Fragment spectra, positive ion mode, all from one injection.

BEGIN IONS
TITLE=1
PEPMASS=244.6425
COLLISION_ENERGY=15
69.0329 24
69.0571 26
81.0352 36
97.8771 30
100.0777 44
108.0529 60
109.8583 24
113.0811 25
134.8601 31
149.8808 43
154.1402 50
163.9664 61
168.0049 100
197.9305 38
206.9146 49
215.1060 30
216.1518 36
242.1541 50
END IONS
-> Formula: undetermined. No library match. RT 13.7 min.

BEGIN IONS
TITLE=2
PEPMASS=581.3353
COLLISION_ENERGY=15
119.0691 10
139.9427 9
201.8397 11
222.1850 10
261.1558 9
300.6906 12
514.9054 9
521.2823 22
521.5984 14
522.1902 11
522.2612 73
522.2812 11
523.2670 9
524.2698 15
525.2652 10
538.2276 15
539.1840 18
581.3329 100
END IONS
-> Losses from the precursor: C3H9N to 522.2612. Low-mass fragments fit 119.0691 C5H11O3+. Formula: undetermined. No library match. RT 14.1 min.

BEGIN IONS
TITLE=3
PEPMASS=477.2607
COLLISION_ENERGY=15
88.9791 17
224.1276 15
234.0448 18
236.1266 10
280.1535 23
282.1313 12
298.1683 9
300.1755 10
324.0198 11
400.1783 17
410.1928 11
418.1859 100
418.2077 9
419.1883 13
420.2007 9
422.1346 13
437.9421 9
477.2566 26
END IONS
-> Losses from the precursor: C3H9N to 418.1859. Formula: undetermined. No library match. RT 13.9 min.

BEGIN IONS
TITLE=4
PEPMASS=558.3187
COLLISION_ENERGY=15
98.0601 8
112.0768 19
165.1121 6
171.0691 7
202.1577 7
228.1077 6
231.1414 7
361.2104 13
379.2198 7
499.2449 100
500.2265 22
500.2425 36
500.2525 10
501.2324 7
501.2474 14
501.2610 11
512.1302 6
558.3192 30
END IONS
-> Losses from the precursor: C3H9N to 499.2449. Low-mass fragments fit 112.0768 C6H10NO+. Ranked ion formulas (unconfirmed): C28H49NO8P+ (75% of fragment height). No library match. RT 14.2 min.

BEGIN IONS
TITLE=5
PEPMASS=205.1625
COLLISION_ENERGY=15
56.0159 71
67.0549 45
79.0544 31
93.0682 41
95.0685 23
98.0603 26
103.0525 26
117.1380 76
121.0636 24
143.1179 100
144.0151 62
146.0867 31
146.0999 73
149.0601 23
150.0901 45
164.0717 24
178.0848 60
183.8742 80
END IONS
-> Formula: undetermined. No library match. RT 13.6 min.

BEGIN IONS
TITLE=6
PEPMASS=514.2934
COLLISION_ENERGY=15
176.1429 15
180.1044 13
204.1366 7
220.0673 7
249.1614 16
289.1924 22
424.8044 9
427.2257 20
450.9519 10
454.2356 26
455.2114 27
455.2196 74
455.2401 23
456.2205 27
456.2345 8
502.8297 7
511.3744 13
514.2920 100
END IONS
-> Losses from the precursor: C3H9N to 455.2196. Formula: undetermined. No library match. RT 13.6 min.

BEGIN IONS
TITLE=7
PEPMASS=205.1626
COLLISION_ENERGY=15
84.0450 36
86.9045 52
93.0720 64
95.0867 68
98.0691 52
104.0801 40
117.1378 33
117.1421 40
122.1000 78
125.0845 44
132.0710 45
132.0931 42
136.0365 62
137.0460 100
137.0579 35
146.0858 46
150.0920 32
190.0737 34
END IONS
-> Low-mass fragments fit 117.1378 C6H17N2+, 104.0801 C3H10N3O+. Formula: undetermined. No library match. RT 14.5 min.

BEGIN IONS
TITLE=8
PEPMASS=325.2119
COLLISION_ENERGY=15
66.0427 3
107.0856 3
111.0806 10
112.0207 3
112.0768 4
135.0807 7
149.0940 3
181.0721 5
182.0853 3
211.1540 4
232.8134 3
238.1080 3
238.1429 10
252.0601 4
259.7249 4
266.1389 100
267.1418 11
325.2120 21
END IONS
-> Losses from the precursor: C3H9N to 266.1389. Ranked ion formulas (unconfirmed): C17H29N2O4+ (65% of fragment height). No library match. RT 13.7 min.

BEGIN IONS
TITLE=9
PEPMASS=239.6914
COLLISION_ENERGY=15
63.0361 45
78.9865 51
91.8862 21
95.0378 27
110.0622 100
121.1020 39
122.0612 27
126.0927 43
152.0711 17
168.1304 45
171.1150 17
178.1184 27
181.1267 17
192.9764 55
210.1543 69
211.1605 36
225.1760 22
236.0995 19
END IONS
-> Formula: undetermined. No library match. The spectrum may be mixed. RT 13.6 min.

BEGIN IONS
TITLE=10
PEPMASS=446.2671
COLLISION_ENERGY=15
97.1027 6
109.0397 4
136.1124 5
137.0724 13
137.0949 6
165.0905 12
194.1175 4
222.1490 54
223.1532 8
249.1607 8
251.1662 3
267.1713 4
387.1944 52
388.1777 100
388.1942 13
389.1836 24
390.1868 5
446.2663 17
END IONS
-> Losses from the precursor: C3H9N to 387.1944. Low-mass fragments fit 97.1027 C7H13+. Formula: undetermined. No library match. RT 14.3 min.

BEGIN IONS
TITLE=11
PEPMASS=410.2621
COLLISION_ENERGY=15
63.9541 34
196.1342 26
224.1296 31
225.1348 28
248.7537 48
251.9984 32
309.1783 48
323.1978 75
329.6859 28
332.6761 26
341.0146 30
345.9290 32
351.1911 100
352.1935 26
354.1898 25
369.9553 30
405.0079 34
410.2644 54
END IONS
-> Losses from the precursor: C3H9N to 351.1911. Formula: undetermined. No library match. RT 14.3 min.

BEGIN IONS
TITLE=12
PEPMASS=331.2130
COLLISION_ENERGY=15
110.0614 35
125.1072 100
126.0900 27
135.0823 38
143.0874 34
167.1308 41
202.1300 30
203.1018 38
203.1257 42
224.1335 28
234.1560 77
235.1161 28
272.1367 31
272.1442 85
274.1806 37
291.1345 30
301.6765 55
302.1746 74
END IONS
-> Losses from the precursor: C3H9N to 272.1367. Low-mass fragments fit 110.0614 C6H8NO+. Formula: undetermined. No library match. RT 13.7 min.

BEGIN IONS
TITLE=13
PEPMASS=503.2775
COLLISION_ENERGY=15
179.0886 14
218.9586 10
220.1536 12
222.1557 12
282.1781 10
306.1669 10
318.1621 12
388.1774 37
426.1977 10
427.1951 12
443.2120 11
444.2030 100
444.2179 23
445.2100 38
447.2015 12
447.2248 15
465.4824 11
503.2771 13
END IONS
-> Losses from the precursor: C3H9N to 444.2030. Formula: undetermined. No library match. RT 13.7 min.

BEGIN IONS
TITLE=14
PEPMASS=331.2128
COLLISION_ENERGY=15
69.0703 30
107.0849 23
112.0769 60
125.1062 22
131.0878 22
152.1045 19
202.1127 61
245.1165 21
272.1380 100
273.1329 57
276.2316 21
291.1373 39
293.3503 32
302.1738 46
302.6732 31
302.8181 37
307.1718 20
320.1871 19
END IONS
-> Losses from the precursor: C3H9N to 272.1380. Low-mass fragments fit 112.0769 C6H10NO+, 69.0703 C5H9+. Formula: undetermined. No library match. RT 14.5 min.

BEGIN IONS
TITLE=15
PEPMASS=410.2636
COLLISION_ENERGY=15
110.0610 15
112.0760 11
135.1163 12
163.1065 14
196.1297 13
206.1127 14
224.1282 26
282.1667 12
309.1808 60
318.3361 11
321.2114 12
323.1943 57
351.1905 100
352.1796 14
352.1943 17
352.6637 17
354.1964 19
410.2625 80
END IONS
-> Losses from the precursor: C3H9N to 351.1905. Ranked ion formulas (unconfirmed): C21H36N3O5+ (78% of fragment height). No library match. RT 13.7 min.

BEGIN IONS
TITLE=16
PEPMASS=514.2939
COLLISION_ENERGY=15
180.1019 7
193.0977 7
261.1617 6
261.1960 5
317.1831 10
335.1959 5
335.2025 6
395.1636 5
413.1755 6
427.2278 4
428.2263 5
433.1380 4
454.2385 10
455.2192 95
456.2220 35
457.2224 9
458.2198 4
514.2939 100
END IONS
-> Losses from the precursor: C3H9N to 455.2192. Ranked ion formulas (unconfirmed): C26H45NO7P+ (86% of fragment height). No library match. RT 14.3 min.

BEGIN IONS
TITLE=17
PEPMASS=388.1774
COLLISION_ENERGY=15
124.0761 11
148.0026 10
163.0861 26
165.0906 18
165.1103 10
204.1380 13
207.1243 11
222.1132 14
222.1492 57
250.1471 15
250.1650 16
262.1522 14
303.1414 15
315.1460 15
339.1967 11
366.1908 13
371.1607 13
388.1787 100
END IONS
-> Formula: undetermined. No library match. RT 13.5 min.

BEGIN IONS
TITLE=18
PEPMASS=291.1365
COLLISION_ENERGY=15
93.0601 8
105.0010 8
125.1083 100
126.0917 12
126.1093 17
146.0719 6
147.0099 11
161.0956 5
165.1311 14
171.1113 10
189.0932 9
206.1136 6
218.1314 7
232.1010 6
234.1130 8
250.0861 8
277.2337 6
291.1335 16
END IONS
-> Low-mass fragments fit 125.1083 C7H13N2+. Ranked ion formulas (unconfirmed): C12H23N2O4S+ (68% of fragment height). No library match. RT 13.5 min.

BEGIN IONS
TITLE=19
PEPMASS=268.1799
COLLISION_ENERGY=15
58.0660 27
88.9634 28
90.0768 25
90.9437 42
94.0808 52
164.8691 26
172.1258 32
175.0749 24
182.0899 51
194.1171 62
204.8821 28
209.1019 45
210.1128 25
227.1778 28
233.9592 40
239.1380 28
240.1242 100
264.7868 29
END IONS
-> Low-mass fragments fit 58.0660 C3H8N+. Formula: undetermined. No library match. RT 14.5 min.

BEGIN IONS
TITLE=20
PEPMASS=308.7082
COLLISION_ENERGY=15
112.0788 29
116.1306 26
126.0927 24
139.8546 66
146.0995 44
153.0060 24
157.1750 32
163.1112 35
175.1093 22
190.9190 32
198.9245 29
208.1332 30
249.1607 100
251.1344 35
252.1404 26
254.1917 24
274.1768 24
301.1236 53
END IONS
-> Formula: undetermined. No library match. The spectrum may be mixed. RT 13.6 min.

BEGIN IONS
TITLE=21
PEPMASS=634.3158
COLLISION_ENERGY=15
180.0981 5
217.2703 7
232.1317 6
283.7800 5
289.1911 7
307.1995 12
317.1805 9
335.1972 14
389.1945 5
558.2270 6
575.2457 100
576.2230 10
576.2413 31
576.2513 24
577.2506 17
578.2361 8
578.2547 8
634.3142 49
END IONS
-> Losses from the precursor: C3H9N to 575.2457. Ranked ion formulas (unconfirmed): C40H44NO6+ (80% of fragment height). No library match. RT 13.4 min.

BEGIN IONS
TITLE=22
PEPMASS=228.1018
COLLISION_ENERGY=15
77.0399 8 C6H5+
80.8719 8
104.0499 52 C7H6N+
125.0599 32 C7H9O2+
127.0566 10
133.0841 8
139.0550 41 C11H7+
140.0602 16
150.0525 25 C8H8NO2+
156.0817 13 C11H10N+
168.0595 29
169.0598 10
169.1098 9
185.0825 27
186.0991 9
192.9819 8
213.0771 7
228.1016 100 C14H14NO2+ (precursor)
END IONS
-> Ion formula probably C14H14NO2+. (p = 0.54). RT 13.9 min.

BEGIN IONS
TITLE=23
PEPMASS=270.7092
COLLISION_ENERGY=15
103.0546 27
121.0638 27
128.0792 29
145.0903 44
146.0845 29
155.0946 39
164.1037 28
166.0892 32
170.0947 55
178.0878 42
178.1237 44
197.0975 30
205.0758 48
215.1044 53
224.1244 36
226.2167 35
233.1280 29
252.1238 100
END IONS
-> Formula: undetermined. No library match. RT 14.1 min.

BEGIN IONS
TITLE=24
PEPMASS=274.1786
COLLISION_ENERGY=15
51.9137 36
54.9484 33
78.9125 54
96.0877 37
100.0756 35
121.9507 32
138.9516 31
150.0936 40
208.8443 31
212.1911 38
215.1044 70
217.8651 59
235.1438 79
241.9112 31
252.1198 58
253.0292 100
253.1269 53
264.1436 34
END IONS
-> Losses from the precursor: C3H9N to 215.1044. Formula: undetermined. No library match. RT 13.8 min.

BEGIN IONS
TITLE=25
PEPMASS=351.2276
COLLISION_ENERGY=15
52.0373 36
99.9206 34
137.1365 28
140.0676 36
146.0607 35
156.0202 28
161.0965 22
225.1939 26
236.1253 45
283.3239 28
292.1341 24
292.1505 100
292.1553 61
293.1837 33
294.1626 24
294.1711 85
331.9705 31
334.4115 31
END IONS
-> Losses from the precursor: C3H9N to 292.1553. Ranked ion formulas (unconfirmed): C19H31N2O4+ (58% of fragment height). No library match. RT 13.7 min.

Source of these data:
MS platform: Waters SYNAPT G2-S
